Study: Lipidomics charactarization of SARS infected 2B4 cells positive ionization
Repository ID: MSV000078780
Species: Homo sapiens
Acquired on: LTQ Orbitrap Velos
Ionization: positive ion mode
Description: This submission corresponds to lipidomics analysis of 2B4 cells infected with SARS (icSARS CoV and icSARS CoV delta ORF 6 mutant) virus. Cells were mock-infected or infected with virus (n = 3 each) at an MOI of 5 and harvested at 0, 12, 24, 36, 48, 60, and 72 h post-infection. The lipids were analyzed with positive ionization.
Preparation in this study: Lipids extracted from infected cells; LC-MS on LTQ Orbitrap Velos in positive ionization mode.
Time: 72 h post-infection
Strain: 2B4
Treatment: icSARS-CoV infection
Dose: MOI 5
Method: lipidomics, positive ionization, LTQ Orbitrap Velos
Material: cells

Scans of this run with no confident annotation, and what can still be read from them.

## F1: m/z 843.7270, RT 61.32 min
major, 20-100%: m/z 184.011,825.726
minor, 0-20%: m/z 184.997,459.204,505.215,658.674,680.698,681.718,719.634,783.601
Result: Tentatively the lipid SM 44:1;O2 (C49H99N2O6P, [M+H]+). This scan alone may not settle the call.
Assigned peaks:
681.718 C44H93N2O2+

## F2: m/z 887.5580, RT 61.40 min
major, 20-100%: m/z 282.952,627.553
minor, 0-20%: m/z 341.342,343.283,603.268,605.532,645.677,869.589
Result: Tentatively the lipid PI 38:4 (C47H83O13P, [M+H]+). This scan alone may not settle the call.
Assigned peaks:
605.532 C35H73O7+
627.553 C38H75O6+

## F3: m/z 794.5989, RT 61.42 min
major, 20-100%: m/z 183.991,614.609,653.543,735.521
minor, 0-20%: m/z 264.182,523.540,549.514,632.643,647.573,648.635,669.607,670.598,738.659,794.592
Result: Ion formula probably C46H85NO7P+. This scan alone may not settle the call.
Assigned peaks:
183.991 C7H5O4P+•
523.540 C35H71O2+
653.543 C36H78O7P+

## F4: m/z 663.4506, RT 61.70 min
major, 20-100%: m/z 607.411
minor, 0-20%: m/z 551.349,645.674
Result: Ion formula C42H64O4P+; adduct and structure open. This scan alone may not settle the call.

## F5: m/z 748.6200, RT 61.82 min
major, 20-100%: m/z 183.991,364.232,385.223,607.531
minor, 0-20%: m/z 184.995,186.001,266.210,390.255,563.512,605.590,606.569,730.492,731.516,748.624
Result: Formula candidates: C42H87NO7P+ (score 0.10, explains 65%).

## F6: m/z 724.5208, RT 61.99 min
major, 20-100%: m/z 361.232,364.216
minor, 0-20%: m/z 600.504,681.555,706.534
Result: Formula candidates: C39H76NNaO7P+ (score 0.27, explains 71%).

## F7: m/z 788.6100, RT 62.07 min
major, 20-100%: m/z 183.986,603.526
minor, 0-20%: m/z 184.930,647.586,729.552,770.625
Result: Ion formula probably C44H87NO8P+. Much of the strong signal is not assigned to this ion.

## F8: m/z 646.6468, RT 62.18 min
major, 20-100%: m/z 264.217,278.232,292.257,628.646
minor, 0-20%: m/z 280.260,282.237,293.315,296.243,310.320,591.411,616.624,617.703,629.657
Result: Ion formula probably C43H84NO2+. This scan alone may not settle the call. Much of the strong signal is not assigned to this ion.

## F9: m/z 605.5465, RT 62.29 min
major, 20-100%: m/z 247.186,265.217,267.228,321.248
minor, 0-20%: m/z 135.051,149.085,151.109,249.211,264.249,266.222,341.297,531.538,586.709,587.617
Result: Ion formula C39H73O4+; adduct and structure open. This scan alone may not settle the call.

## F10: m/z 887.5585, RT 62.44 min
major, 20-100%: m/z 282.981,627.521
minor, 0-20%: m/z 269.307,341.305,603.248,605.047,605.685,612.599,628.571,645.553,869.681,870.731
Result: Likely the lipid PI 38:4 (C47H83O13P, [M+H]+).
Assigned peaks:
341.305 C21H41O3+
645.553 C38H78O5P+

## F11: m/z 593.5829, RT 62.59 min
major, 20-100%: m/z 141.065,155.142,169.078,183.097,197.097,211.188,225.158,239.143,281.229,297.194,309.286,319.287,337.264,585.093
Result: By mass alone: 155.142 C10H19O+, 141.065 C6H9N2O2+.

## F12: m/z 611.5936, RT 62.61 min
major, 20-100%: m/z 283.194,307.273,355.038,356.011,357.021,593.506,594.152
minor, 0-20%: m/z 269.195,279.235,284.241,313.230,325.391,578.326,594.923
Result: Ion formula probably C39H79O4+. This scan alone may not settle the call. Much of the strong signal is not assigned to this ion.

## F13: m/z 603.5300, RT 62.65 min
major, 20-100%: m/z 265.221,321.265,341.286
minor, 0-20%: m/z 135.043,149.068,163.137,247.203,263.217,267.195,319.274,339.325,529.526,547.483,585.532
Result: Ion formula probably C39H71O4+.

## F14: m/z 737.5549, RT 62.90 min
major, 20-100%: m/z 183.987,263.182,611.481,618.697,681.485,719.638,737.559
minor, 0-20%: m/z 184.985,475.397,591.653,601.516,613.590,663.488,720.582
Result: Ion formula probably C42H78N2O6P+. This scan alone may not settle the call.

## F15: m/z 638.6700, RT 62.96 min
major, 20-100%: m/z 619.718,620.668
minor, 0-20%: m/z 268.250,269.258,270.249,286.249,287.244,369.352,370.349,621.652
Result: Likely inorganic or metal-containing ion. This scan alone may not settle the call.
